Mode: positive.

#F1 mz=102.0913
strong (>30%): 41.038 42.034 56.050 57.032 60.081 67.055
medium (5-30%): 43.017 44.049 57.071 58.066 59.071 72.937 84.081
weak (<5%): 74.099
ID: Ion formula C5H12NO+; adduct and structure open. This scan alone may not settle the call. Confidence 0.98. It comes off at 47.5 min.

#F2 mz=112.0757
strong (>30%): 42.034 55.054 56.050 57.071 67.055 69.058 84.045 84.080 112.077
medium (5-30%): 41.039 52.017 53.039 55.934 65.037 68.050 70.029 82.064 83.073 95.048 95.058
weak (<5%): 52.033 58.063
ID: Fragment formulas: 84.045 C4H6NO+, 56.050 C3H6N+. Ion C6H10NO+, likely [M+H]+ of C6H9NO; structure open. Confidence 0.92. It comes off at 47.6 min.
Possible structures for C6H9NO [M+H]+ (probability): 2,3,4,5-tetrahydropyridine-6-carbaldehyde, O=CC1=NCCCC1, p=0.32; 1,2,3,4-tetrahydropyridine-5-carbaldehyde, O=CC1=CNCCC1, p=0.08; not listed, p=0.60

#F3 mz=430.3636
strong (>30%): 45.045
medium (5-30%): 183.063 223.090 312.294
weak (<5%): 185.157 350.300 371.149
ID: Ranked ion formulas (unconfirmed): C23H48N3O4+, score 0.15. It comes off at 47.8 min.

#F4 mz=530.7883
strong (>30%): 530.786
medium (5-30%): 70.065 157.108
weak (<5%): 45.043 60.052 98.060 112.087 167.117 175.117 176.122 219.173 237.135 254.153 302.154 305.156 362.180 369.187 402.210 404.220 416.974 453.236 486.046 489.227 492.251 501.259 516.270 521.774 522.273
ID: Fragments with one fitting formula: 157.108 C6H13N4O+, 70.065 C4H8N+. Commonly read as 70.065 (proline immonium), though other structures fit. It comes off at 48.9 min.

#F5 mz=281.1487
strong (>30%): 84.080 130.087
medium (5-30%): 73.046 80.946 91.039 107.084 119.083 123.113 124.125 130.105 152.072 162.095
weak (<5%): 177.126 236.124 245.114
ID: Ranked ion formulas (unconfirmed): C14H21N2O4+, score 0.17. Fragments with one fitting formula: 130.087 C6H12NO2+, 91.039 C3H7O3+, 84.080 C5H10N+. Commonly read as 84.080 (lysine or pipecolate immonium), though other structures fit. It comes off at 49.8 min.

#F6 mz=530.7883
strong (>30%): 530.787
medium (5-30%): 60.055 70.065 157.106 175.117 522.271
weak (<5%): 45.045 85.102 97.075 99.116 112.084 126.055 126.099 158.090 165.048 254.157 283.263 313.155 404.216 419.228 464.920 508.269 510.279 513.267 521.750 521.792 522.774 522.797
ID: Fragments with one fitting formula: 126.055 C6H8NO2+, 99.116 C7H15+, 85.102 C6H13+, 70.065 C4H8N+. Commonly read as 70.065 (proline immonium), though other structures fit. It comes off at 49.9 min.

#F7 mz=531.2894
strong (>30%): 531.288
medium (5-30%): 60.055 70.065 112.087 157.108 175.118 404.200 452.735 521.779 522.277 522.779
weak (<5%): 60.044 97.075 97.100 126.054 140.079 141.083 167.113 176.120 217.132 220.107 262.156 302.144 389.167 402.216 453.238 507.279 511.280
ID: Fragments with one fitting formula: 157.108 C6H13N4O+, 97.100 C7H13+, 70.065 C4H8N+, 60.044 C2H6NO+. Commonly read as 70.065 (proline immonium), though other structures fit. It comes off at 50.0 min.

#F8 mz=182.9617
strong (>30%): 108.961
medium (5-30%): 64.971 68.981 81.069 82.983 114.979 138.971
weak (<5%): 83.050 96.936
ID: Reads as inorganic or metal-containing ion. Confidence 0.80. It comes off at 55.7 min.

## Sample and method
Organism or sample type: Homo sapiens
MS platform: 6545 Q-TOF LC/MS
Dose: 12 uL injection
Project: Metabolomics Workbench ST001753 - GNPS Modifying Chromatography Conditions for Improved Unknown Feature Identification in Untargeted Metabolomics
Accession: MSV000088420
